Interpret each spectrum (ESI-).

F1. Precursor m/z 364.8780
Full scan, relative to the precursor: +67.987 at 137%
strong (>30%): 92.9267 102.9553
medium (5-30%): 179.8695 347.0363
Reads as inorganic or metal-containing ion. Retention 17.2 min. CE 25.

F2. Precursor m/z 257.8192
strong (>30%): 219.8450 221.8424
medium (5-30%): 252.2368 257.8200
Reads as inorganic or metal-containing ion. This scan alone may not settle the call. Retention 17.3 min. CE 25.

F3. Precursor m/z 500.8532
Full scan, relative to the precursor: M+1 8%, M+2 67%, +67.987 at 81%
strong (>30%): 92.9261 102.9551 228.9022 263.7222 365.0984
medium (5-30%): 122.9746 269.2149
Reads as inorganic or metal-containing ion. This scan alone may not settle the call. Retention 17.2 min. CE 25.

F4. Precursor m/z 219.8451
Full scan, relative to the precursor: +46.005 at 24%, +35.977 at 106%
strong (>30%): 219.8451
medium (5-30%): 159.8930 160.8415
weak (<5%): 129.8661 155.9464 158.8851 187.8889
Reads as inorganic or metal-containing ion. Retention 17.2 min. CE 25.

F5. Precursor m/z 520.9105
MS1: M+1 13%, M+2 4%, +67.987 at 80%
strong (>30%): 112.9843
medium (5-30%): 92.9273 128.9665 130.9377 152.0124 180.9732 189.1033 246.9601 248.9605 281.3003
Reads as inorganic or metal-containing ion. Retention 17.3 min. CE 25.

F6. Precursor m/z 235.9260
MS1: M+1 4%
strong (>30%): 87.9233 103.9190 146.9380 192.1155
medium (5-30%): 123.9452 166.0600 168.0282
Reads as inorganic or metal-containing ion. This scan alone may not settle the call. Retention 17.2 min. CE 25.

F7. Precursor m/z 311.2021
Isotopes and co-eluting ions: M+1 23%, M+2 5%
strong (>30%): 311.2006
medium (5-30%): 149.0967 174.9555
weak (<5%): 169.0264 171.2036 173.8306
Best ion formula, uncertain: C21H27O2-. This scan alone may not settle the call. Retention 17.2 min. CE 25.

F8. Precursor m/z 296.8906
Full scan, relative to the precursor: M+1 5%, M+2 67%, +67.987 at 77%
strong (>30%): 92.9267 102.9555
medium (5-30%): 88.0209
Likely salt cluster ion: C3H3O6Cl2Na4-. This scan alone may not settle the call. Retention 17.2 min. CE 25.

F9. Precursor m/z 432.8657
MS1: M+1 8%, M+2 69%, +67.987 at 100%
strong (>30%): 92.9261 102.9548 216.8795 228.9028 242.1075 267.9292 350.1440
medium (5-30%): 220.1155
Reads as inorganic or metal-containing ion. This scan alone may not settle the call. Retention 17.2 min. CE 25.

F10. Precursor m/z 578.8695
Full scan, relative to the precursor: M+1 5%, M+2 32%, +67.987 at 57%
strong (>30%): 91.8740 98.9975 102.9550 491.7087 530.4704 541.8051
Reads as inorganic or metal-containing ion. Retention 17.2 min. CE 25.

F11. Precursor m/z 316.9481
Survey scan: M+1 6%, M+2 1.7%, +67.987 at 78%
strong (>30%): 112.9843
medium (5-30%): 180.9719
Reads as inorganic or metal-containing ion. Retention 17.2 min. CE 25.

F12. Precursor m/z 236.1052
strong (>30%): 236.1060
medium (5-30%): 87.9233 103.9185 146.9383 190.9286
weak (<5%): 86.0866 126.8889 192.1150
Reads as inorganic or metal-containing ion. The spectrum may be mixed. Retention 17.3 min. CE 25.

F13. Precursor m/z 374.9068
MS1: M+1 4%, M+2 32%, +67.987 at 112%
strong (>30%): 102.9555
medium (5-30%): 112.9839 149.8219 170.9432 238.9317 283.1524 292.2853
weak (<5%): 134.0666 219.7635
Likely salt cluster ion: C5H5O10ClNa5-. Retention 17.2 min. CE 25.

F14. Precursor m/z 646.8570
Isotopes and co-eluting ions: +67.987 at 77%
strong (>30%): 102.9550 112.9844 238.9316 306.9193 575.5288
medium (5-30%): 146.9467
Reads as inorganic or metal-containing ion. Retention 17.2 min. CE 25.

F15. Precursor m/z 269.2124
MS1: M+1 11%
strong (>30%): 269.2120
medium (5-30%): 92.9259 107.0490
Best ion formula, uncertain: C16H29O3-. This scan alone may not settle the call. Retention 17.2 min. CE 25.

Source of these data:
MS platform: Thermo Q Exactive Orbitrap
Sample: method: negative ion mode; run type: pooled QC; material: Renal cancer cells (RCC4); sample source: Renal cancer cells (RCC4) Factor Value[Ion; chromatography: Reversed phase; ACQUITY UPLC CSH C18 (150 x 2.1mm,1.7um)
Dataset: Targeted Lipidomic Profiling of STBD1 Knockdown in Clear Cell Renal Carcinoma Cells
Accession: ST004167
